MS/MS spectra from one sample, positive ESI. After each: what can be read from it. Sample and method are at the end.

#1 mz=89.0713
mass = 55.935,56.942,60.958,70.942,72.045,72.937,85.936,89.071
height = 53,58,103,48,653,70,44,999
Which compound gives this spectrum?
Likely formula C3H8N2O ([M+H]+, ion C3H9N2O+). Retention 2.3 min.
Possible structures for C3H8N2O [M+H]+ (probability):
  1,1-Dimethylurea, CN(C)C(N)=O (0.14)
  ethylurea, CCNC(N)=O (0.08)
  alaninamide, CC(N)C(N)=O (0.06)
  beta-alaninamide, NCCC(N)=O (0.05)
  not listed (0.67)
Assigned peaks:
  72.045 = C3H6NO+ (loss of NH3)
  89.071 = C3H9N2O+ (precursor)

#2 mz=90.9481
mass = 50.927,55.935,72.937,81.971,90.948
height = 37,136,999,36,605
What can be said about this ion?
Reads as iron adduct ion (FeH3O2+). A better scan would help confirm this. Retention 2.3 min.

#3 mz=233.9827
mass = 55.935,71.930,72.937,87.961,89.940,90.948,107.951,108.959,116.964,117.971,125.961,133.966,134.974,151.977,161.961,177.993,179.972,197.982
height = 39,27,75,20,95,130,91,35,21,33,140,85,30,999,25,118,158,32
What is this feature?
Likely inorganic or metal-containing ion. Retention 2.3 min.

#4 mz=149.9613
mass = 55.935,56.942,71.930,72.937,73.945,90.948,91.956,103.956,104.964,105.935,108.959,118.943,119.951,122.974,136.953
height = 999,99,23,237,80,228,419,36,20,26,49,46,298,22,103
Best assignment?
Likely inorganic or metal-containing ion. Retention 2.3 min.

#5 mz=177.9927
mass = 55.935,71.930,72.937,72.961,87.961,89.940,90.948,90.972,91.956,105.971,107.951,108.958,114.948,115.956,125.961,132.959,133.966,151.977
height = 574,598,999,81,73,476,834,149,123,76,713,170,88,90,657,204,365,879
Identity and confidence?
Likely inorganic or metal-containing ion. Retention 2.4 min.

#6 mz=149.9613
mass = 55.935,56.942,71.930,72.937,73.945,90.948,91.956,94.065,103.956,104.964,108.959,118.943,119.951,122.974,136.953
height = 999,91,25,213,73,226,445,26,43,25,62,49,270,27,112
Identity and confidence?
Likely inorganic or metal-containing ion. Retention 2.3 min.

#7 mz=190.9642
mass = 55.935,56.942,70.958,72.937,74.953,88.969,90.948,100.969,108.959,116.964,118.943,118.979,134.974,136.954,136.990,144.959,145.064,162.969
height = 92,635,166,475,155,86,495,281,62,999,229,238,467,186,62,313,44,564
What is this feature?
Likely inorganic or metal-containing ion. Retention 2.4 min.

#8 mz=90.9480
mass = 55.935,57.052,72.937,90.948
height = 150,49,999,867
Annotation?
Reads as iron adduct ion (FeH3O2+). A better scan would help confirm this. Retention 2.3 min.

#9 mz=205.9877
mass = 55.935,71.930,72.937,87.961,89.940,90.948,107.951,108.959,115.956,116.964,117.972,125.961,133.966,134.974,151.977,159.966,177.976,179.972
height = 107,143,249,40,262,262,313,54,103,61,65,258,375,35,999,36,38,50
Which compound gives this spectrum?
Likely inorganic or metal-containing ion. Retention 2.4 min.

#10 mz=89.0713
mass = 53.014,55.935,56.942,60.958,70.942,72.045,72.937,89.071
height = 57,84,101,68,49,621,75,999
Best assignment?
Likely formula C3H8N2O ([M+H]+, ion C3H9N2O+). Retention 2.3 min.
Possible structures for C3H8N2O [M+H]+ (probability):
  1,1-Dimethylurea, CN(C)C(N)=O (0.15)
  ethylurea, CCNC(N)=O (0.08)
  alaninamide, CC(N)C(N)=O (0.06)
  beta-alaninamide, NCCC(N)=O (0.05)
  not listed (0.66)
Assigned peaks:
  72.045 = C3H6NO+ (loss of NH3)
  89.071 = C3H9N2O+ (precursor)

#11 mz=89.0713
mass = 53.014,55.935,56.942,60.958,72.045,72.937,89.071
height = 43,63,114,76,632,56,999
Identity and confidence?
Likely formula C3H8N2O ([M+H]+, ion C3H9N2O+). Retention 2.3 min.
Possible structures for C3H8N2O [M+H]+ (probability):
  1,1-Dimethylurea, CN(C)C(N)=O (0.15)
  ethylurea, CCNC(N)=O (0.08)
  alaninamide, CC(N)C(N)=O (0.06)
  beta-alaninamide, NCCC(N)=O (0.05)
  not listed (0.66)
Assigned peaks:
  72.045 = C3H6NO+ (loss of NH3)
  89.071 = C3H9N2O+ (precursor)

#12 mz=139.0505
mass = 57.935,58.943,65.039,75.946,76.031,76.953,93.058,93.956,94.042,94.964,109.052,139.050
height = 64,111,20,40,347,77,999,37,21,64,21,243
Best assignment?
Likely formula C6H6N2O2 ([M+H]+, ion C6H7N2O2+). Retention 2.3 min.

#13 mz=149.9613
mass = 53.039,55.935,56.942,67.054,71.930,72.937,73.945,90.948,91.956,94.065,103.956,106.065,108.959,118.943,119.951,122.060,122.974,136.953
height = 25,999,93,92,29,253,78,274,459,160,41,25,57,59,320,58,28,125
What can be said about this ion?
Likely inorganic or metal-containing ion. Retention 2.2 min.

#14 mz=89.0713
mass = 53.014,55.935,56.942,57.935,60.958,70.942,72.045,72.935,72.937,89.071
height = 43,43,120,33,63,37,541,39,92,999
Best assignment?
Likely formula C3H8N2O ([M+H]+, ion C3H9N2O+). Retention 2.2 min.
Possible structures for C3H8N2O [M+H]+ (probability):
  1,1-Dimethylurea, CN(C)C(N)=O (0.15)
  ethylurea, CCNC(N)=O (0.08)
  alaninamide, CC(N)C(N)=O (0.06)
  beta-alaninamide, NCCC(N)=O (0.05)
  not listed (0.66)
Assigned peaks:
  72.045 = C3H6NO+ (loss of NH3)
  89.071 = C3H9N2O+ (precursor)

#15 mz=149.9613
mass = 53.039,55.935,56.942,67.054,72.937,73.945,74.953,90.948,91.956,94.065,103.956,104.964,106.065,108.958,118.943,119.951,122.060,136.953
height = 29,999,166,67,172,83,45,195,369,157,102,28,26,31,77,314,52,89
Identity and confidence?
Likely inorganic or metal-containing ion. Retention 2.2 min.

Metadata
Organism: Mus musculus
MS platform: Orbitrap ID-X
Preparation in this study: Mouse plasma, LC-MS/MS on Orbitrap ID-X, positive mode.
Study design: Mouse plasma metabolomics after treatment with snake venom from Bothrops atrox and Daboia russelii. Plasma was sampled at several time points after venom injection and compared with controls.
Method: positive mode, Orbitrap ID-X
Time: 6 h
Treatment: Bothrops atrox venom
Material: plasma
Data set: Snake Metabolomics bothrops Daboia
Tags: Snake Metabolomics
MassIVE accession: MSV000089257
